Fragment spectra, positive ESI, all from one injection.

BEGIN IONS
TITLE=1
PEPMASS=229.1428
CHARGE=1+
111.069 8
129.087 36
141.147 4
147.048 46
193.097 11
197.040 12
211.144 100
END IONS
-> Best ion formula, uncertain: C12H21O4+. This scan alone may not settle the call. Much of the strong signal is not assigned to this ion. Observed at 547 s.

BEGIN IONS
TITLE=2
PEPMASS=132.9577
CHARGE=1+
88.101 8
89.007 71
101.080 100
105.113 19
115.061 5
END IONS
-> Likely inorganic or metal-containing ion. This scan alone may not settle the call. Observed at 547 s.

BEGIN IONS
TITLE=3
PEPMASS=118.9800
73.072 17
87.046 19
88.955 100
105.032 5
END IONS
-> Likely inorganic or metal-containing ion. This scan alone may not settle the call. Observed at 547 s.

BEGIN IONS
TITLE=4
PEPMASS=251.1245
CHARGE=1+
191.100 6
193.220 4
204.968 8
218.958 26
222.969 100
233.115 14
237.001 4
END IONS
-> The ion is C12H20NaO4+. This ion alone may not settle the call. Much of the strong signal is not assigned to this ion. Observed at 548 s.

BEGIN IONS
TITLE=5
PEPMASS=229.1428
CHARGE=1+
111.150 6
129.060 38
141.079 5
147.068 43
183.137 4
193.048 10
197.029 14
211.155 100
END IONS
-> The ion is C12H21O4+. This scan alone may not settle the call. Much of the strong signal is not assigned to this ion. Observed at 548 s.

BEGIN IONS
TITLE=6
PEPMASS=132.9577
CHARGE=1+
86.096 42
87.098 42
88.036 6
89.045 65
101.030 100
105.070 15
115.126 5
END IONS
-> Likely inorganic or metal-containing ion. This scan alone may not settle the call. Observed at 548 s.

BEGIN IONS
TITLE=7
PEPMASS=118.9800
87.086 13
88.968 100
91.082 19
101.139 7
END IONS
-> Likely inorganic or metal-containing ion. This scan alone may not settle the call. Observed at 548 s.

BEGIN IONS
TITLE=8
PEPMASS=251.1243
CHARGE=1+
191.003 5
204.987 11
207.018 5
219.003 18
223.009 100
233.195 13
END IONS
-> Best ion formula, uncertain: C12H20NaO4+. This ion alone may not settle the call. Much of the strong signal is not assigned to this ion. Observed at 550 s.

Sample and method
Species: Homo sapiens
Instrument: LTQ Orbitrap Velos (Thermo Scientific)
Material: maternal plasma
Dataset: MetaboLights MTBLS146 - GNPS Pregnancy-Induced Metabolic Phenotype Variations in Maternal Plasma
Keywords: Homo sapiens
